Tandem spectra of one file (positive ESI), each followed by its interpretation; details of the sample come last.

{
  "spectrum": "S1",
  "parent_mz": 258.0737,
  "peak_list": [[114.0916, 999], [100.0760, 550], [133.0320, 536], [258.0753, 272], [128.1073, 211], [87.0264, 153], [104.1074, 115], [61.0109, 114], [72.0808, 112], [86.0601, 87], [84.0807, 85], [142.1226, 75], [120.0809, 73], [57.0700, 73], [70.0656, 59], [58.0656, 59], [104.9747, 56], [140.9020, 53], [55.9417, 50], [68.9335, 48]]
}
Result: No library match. Formula: undetermined. Small ions: 120.0809 C8H10N+, 104.1074 C5H14NO+, 86.0601 C4H8NO+, 84.0807 C5H10N+, 72.0808 C4H10N+, 70.0656 C4H8N+, 58.0656 C3H8N+, 57.0700 C4H9+. Eluted at 129 s.

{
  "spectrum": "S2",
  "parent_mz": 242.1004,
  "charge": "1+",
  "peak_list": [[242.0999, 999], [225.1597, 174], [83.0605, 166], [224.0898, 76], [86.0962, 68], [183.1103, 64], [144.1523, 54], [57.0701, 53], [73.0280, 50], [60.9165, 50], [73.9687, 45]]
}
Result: Composition C9H17NNaO5+; not identified further. This ion alone may not settle the call. Eluted at 138 s.

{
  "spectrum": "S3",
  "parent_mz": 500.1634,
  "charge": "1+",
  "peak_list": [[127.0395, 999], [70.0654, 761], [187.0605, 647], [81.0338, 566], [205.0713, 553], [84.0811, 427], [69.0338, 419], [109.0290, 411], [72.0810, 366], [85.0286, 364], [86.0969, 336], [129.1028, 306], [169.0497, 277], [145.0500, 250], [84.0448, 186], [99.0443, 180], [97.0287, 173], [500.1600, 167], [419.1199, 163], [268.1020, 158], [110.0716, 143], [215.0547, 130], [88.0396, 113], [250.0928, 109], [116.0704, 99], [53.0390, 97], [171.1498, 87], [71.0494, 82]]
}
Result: Best ion formula, uncertain: C18H30NO15+. (p = 0.70). Eluted at 204 s.

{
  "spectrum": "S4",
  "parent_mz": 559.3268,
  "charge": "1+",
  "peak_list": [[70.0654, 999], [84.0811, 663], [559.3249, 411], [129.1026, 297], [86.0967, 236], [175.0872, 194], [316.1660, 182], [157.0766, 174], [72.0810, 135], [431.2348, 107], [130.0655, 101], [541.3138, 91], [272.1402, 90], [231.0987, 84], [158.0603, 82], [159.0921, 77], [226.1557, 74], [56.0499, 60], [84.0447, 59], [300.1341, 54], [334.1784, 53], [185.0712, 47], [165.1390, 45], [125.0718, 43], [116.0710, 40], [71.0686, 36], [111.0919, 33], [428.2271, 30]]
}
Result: Best ion formula, uncertain: C28H43N6O6+. (p = 0.69). Eluted at 223 s.

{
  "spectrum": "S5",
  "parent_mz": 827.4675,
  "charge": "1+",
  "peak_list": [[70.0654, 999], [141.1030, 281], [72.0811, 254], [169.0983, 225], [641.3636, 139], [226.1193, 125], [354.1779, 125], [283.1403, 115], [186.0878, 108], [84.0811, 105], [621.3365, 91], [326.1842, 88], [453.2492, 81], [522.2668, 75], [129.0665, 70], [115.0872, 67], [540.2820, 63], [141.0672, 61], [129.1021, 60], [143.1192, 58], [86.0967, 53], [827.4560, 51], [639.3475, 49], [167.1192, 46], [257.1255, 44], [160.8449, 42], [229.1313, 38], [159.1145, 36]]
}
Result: Peaks explained: 226.1193 C10H16N3O3+, 186.0878 C7H12N3O3+, 169.0983 C8H13N2O2+, 141.1030 C7H13N2O+, 72.0811 C4H10N+, 70.0654 C4H8N+. Best ion formula, uncertain: C36H63N10O12+. (p = 0.59). Eluted at 234 s.

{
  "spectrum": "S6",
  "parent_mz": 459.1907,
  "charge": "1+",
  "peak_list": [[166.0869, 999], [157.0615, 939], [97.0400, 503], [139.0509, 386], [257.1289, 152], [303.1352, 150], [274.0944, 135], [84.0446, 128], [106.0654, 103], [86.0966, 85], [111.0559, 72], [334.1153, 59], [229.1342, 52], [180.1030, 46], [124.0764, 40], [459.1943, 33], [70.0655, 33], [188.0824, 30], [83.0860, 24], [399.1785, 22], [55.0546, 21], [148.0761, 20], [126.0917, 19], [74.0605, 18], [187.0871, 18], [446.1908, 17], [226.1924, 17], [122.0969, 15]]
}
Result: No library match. Formula: undetermined. Small ions: 157.0615 C6H9N2O3+, 139.0509 C6H7N2O2+, 111.0559 C5H7N2O+, 106.0654 C7H8N+, 97.0400 C4H5N2O+, 86.0966 C5H12N+, 84.0446 C4H6NO+. Eluted at 270 s.

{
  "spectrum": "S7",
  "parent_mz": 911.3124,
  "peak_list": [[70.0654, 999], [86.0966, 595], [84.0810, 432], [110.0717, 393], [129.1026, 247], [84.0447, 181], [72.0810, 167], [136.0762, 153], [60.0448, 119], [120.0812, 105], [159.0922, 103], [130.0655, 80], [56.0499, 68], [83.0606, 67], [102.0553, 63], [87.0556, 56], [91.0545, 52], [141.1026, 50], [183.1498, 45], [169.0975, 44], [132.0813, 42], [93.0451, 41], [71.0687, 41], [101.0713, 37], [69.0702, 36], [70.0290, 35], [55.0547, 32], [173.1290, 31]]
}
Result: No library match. Formula: undetermined. Small ions: 136.0762 C8H10NO+, 129.1026 C6H13N2O+, 110.0717 C5H8N3+, 86.0966 C5H12N+, 84.0810 C5H10N+, 84.0447 C4H6NO+, 72.0810 C4H10N+, 70.0654 C4H8N+. Eluted at 289 s.

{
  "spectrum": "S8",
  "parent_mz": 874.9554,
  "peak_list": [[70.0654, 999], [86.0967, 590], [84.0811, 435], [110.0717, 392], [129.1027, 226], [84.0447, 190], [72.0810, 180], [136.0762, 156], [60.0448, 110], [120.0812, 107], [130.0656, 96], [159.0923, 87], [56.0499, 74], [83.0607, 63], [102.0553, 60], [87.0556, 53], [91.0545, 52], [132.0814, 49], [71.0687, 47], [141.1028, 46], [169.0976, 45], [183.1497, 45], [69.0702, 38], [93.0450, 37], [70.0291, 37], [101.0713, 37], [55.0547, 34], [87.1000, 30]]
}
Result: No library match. Formula: undetermined. Small ions: 136.0762 C8H10NO+, 129.1027 C6H13N2O+, 110.0717 C5H8N3+, 86.0967 C5H12N+, 84.0811 C5H10N+, 84.0447 C4H6NO+, 72.0810 C4H10N+, 70.0654 C4H8N+. Eluted at 289 s.

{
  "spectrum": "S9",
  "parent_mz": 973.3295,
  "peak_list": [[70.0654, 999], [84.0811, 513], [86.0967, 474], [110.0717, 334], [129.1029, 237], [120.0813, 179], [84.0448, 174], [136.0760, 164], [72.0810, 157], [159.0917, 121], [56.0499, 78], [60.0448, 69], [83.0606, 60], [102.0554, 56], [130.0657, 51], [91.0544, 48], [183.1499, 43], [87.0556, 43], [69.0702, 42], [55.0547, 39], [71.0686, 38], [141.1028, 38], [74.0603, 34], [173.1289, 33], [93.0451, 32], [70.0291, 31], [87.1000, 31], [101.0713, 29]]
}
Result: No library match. Formula: undetermined. Small ions: 159.0917 C10H11N2+, 129.1029 C6H13N2O+, 120.0813 C8H10N+, 86.0967 C5H12N+, 84.0811 C5H10N+, 84.0448 C4H6NO+, 72.0810 C4H10N+, 70.0654 C4H8N+. Eluted at 290 s.

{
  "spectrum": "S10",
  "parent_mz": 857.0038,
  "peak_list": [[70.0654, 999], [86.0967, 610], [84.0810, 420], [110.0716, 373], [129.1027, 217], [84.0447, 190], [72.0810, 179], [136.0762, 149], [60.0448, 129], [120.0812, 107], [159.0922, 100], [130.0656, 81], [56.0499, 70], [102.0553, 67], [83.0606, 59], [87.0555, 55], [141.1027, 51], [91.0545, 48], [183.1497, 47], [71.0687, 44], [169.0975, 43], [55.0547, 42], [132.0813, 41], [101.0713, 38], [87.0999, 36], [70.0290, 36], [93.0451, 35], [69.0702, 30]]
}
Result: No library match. Formula: undetermined. Small ions: 136.0762 C8H10NO+, 129.1027 C6H13N2O+, 110.0716 C5H8N3+, 86.0967 C5H12N+, 84.0810 C5H10N+, 84.0447 C4H6NO+, 72.0810 C4H10N+, 70.0654 C4H8N+. Eluted at 291 s.

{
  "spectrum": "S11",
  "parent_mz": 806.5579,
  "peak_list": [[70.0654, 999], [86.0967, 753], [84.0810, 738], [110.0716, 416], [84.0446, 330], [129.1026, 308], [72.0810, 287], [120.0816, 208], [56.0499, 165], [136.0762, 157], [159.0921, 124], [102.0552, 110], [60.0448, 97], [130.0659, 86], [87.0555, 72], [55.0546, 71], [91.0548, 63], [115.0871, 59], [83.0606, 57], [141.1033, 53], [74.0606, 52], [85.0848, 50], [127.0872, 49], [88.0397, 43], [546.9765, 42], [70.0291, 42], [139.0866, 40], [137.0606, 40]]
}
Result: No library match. Formula: undetermined. Small ions: 120.0816 C8H10N+, 110.0716 C5H8N3+, 86.0967 C5H12N+, 84.0810 C5H10N+, 84.0446 C4H6NO+, 72.0810 C4H10N+, 70.0654 C4H8N+, 56.0499 C3H6N+. Eluted at 291 s.

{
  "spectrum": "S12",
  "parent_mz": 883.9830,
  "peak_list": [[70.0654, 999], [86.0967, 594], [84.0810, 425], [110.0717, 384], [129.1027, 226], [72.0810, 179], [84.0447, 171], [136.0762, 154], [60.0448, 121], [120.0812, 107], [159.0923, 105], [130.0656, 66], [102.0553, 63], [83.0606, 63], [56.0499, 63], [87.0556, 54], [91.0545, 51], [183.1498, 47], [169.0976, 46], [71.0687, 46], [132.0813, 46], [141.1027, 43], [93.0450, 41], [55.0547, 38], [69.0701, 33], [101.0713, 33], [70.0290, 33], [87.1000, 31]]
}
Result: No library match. Formula: undetermined. Small ions: 136.0762 C8H10NO+, 129.1027 C6H13N2O+, 110.0717 C5H8N3+, 86.0967 C5H12N+, 84.0810 C5H10N+, 84.0447 C4H6NO+, 72.0810 C4H10N+, 70.0654 C4H8N+. Eluted at 292 s.

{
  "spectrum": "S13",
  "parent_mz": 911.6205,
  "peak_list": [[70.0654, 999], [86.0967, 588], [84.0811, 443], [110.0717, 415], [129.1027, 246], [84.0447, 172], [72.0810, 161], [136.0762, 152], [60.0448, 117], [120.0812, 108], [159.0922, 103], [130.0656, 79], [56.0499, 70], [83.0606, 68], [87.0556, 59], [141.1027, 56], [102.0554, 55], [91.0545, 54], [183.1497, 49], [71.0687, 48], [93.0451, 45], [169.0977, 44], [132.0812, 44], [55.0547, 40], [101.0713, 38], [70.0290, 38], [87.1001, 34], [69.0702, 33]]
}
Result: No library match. Formula: undetermined. Small ions: 136.0762 C8H10NO+, 129.1027 C6H13N2O+, 110.0717 C5H8N3+, 86.0967 C5H12N+, 84.0811 C5H10N+, 84.0447 C4H6NO+, 72.0810 C4H10N+, 70.0654 C4H8N+. Eluted at 292 s.

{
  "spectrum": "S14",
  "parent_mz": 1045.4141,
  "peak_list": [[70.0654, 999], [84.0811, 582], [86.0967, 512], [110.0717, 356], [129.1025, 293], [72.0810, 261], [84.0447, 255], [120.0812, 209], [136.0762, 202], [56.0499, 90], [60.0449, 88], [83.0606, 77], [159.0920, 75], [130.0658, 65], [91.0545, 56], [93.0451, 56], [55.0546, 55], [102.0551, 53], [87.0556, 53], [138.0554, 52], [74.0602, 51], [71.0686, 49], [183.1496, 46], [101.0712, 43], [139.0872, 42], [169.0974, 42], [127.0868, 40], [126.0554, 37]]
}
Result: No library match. Formula: undetermined. Small ions: 136.0762 C8H10NO+, 120.0812 C8H10N+, 110.0717 C5H8N3+, 86.0967 C5H12N+, 84.0811 C5H10N+, 84.0447 C4H6NO+, 72.0810 C4H10N+, 70.0654 C4H8N+. Eluted at 292 s.

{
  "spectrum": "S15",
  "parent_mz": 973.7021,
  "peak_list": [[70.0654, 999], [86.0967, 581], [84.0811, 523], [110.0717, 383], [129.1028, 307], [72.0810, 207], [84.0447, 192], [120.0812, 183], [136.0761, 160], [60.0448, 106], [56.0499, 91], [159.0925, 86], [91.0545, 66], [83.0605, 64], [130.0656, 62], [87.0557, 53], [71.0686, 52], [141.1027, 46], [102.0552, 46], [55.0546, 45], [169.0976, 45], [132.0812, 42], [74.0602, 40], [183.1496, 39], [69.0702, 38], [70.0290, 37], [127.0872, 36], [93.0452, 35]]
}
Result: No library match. Formula: undetermined. Small ions: 129.1028 C6H13N2O+, 120.0812 C8H10N+, 110.0717 C5H8N3+, 86.0967 C5H12N+, 84.0811 C5H10N+, 84.0447 C4H6NO+, 72.0810 C4H10N+, 70.0654 C4H8N+. Eluted at 292 s.

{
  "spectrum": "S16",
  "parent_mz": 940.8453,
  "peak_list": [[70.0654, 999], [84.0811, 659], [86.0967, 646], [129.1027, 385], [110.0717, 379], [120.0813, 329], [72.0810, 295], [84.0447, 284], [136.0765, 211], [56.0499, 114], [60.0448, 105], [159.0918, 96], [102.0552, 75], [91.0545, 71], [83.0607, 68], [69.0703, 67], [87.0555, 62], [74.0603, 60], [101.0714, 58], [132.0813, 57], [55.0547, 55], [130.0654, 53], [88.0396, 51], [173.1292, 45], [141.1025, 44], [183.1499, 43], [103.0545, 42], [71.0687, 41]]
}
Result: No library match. Formula: undetermined. Small ions: 136.0765 C8H10NO+, 129.1027 C6H13N2O+, 120.0813 C8H10N+, 86.0967 C5H12N+, 84.0811 C5H10N+, 84.0447 C4H6NO+, 72.0810 C4H10N+, 70.0654 C4H8N+. Eluted at 293 s.

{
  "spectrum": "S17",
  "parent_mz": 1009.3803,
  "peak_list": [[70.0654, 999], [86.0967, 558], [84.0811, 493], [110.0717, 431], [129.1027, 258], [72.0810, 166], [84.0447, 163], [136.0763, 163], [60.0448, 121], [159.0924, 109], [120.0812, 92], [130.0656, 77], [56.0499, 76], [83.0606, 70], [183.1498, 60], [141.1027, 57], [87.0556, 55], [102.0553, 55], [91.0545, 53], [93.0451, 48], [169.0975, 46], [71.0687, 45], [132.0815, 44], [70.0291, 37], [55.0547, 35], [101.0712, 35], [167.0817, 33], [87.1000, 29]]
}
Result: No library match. Formula: undetermined. Small ions: 136.0763 C8H10NO+, 129.1027 C6H13N2O+, 110.0717 C5H8N3+, 86.0967 C5H12N+, 84.0811 C5H10N+, 84.0447 C4H6NO+, 72.0810 C4H10N+, 70.0654 C4H8N+. Eluted at 293 s.

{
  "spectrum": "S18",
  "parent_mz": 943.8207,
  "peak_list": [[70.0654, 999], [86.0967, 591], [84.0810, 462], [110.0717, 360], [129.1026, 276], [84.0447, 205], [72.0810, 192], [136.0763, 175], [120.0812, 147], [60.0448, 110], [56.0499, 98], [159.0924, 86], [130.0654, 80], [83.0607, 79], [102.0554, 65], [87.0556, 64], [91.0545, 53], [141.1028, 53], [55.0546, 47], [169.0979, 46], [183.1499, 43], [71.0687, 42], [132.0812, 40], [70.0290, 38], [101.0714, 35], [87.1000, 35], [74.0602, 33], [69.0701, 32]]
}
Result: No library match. Formula: undetermined. Small ions: 136.0763 C8H10NO+, 120.0812 C8H10N+, 110.0717 C5H8N3+, 86.0967 C5H12N+, 84.0810 C5H10N+, 84.0447 C4H6NO+, 72.0810 C4H10N+, 70.0654 C4H8N+. Eluted at 293 s.

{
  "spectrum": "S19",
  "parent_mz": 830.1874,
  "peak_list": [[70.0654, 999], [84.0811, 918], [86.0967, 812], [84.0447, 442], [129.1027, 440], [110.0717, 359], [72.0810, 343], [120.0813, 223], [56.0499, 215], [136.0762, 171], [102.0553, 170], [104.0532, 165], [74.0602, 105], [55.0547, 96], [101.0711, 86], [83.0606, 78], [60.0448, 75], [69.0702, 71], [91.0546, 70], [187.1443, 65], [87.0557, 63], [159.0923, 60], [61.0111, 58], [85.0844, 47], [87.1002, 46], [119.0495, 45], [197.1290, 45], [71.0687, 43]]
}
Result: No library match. Formula: undetermined. Small ions: 129.1027 C6H13N2O+, 120.0813 C8H10N+, 110.0717 C5H8N3+, 86.0967 C5H12N+, 84.0811 C5H10N+, 84.0447 C4H6NO+, 72.0810 C4H10N+, 70.0654 C4H8N+. Eluted at 293 s.

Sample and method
Organism: Mus musculus
Instrument: Q Exactive
Project: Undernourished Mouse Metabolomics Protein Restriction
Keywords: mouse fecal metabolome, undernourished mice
